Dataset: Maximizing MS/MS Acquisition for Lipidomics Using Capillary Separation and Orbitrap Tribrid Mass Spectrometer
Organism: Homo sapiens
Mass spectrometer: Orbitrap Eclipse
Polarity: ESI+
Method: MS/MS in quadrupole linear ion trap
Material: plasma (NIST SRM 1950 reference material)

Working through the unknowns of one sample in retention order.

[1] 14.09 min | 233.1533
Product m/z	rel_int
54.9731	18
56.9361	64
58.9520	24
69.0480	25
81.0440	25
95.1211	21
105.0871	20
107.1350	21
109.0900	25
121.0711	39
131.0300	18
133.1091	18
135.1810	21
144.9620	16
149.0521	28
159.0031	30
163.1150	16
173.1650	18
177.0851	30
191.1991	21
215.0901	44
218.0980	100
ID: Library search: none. Formula: undetermined.

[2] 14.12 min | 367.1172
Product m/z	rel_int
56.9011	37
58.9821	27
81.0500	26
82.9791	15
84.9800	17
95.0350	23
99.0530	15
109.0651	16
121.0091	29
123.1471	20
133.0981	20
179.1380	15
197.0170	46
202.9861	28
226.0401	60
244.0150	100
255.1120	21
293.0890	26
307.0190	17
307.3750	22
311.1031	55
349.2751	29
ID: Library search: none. Formula: undetermined.

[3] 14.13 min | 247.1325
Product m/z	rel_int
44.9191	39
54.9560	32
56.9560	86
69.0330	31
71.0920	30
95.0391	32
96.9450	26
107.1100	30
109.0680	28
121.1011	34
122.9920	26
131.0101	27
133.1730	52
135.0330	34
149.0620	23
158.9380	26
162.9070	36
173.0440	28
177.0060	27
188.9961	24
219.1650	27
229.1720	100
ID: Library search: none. Formula: undetermined.

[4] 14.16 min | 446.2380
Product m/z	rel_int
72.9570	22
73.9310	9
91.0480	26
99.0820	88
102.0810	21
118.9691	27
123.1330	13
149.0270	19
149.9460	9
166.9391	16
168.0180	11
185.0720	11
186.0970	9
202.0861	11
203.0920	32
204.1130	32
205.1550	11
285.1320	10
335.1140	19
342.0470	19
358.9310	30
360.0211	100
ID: Best ion formula, uncertain: C21H36NO9+. This scan alone may not settle the call. Some main peaks are unassigned, so the spectrum may be mixed.

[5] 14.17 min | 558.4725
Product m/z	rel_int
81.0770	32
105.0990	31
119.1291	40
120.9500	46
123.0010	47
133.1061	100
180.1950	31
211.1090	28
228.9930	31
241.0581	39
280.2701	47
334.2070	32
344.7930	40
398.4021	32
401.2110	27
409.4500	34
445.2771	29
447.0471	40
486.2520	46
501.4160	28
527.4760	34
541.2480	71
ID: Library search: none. Formula: undetermined.

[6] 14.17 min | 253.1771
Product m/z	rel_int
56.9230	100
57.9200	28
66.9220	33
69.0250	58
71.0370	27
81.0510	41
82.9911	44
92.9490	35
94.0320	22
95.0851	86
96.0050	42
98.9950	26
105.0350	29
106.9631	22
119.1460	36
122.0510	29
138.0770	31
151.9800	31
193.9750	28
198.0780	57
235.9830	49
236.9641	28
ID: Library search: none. Formula: undetermined.

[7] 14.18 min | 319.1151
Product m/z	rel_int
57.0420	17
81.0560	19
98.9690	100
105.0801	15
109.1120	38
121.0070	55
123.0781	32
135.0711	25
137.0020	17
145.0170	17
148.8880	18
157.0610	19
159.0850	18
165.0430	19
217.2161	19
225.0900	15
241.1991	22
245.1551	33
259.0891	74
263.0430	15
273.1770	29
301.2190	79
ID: Best ion formula, uncertain: C15H20NaO6+.

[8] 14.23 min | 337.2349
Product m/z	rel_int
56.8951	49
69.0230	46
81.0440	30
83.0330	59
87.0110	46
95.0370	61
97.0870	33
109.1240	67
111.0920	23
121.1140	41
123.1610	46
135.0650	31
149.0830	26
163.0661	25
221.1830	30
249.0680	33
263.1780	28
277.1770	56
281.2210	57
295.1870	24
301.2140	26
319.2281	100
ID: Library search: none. Formula: undetermined. Losses from the precursor: 2 H2O to 301.2140, C3H6 to 295.1870.

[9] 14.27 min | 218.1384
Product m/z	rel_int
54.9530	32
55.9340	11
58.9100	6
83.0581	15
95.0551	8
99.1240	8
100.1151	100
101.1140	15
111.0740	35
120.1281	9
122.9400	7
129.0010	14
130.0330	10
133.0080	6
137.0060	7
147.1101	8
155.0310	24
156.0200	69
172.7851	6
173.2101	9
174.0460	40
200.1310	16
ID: Best ion formula, uncertain: C10H20NO4+. Some main peaks are unassigned, so the spectrum may be mixed.

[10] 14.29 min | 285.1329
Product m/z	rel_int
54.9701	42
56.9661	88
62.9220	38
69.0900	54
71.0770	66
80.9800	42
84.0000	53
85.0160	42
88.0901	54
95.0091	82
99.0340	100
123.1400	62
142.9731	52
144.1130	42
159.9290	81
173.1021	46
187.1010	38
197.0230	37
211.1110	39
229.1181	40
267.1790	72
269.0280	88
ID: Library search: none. Formula: undetermined. Losses from the precursor: C2H8NO4P to 144.1130.

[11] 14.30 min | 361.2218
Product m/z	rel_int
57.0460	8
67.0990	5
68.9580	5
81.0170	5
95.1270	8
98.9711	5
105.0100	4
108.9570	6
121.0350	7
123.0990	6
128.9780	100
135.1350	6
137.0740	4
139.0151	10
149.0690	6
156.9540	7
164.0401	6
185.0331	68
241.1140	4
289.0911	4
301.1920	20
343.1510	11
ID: Composition C18H33O7+; not identified further. This scan alone may not settle the call. Some main peaks are unassigned, so the spectrum may be mixed.

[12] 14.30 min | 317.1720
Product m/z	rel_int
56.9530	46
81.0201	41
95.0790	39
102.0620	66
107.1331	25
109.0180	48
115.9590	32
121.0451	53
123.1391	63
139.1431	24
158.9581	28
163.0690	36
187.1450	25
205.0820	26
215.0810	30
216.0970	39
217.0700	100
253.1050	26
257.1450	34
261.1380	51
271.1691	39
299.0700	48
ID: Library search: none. Formula: undetermined.

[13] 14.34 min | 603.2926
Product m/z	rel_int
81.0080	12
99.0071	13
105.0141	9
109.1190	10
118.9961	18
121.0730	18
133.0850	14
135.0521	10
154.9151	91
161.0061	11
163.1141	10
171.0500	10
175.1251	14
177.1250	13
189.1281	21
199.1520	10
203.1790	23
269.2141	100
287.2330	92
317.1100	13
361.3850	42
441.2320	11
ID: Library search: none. Formula: undetermined.

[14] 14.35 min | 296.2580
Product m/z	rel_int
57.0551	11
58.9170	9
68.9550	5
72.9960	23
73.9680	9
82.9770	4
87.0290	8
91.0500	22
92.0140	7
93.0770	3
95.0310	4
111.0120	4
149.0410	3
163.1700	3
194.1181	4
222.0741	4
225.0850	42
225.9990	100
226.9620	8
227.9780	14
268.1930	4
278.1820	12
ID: Best ion formula, uncertain: C18H34NO2+. Some main peaks are unassigned, so the spectrum may be mixed.

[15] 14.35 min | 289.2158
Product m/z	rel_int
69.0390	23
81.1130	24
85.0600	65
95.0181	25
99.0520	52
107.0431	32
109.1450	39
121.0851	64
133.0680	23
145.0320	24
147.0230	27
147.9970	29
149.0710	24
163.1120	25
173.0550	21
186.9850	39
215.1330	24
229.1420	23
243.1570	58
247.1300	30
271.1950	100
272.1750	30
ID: Best ion formula, uncertain: C19H29O2+. Some main peaks are unassigned, so the spectrum may be mixed.

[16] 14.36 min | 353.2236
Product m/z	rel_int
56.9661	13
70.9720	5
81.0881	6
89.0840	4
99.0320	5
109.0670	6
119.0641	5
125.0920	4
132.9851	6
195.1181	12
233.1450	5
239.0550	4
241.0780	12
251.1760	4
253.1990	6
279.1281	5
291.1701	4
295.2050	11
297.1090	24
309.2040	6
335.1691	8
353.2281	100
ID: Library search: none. Formula: undetermined.

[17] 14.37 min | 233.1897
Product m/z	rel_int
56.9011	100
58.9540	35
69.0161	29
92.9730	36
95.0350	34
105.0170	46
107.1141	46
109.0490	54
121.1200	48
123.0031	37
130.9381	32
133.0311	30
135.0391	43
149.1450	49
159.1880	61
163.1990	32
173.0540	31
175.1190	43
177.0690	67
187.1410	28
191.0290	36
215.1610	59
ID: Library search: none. Formula: undetermined. Losses from the precursor: C2H2O3 to 159.1880.

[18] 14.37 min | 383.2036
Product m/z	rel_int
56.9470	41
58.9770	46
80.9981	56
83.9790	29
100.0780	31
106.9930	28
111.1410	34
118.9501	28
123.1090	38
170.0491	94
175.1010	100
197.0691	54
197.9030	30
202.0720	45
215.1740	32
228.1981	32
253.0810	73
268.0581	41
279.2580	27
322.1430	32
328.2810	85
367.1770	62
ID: Composition C18H32NaO7+; not identified further. Another ion of the same compound would help confirm this. Some main peaks are unassigned, so the spectrum may be mixed.

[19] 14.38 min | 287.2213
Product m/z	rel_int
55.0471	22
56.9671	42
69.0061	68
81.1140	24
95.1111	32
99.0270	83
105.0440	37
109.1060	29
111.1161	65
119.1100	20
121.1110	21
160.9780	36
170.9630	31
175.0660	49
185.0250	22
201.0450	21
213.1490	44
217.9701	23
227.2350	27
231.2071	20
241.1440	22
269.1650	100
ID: Best ion formula, uncertain: C16H31O4+. Some main peaks are unassigned, so the spectrum may be mixed.

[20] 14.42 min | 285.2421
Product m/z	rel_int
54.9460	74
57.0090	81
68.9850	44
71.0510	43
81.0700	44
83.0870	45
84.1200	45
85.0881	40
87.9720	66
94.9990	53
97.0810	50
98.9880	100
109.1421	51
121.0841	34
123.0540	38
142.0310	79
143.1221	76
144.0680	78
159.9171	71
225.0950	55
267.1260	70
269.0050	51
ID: Possibly a dimer of the ion at 143.1221. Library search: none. Formula: undetermined.

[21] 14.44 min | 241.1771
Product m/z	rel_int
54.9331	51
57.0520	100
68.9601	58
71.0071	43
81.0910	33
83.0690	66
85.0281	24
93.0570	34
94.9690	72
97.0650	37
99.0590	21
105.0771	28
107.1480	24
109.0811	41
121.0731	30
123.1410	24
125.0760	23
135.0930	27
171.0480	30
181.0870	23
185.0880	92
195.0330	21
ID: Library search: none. Formula: undetermined.

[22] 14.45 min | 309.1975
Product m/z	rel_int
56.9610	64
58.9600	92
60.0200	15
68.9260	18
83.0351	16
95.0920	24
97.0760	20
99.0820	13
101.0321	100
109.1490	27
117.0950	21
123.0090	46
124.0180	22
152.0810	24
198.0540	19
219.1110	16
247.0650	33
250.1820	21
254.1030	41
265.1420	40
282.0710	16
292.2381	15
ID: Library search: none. Formula: undetermined.
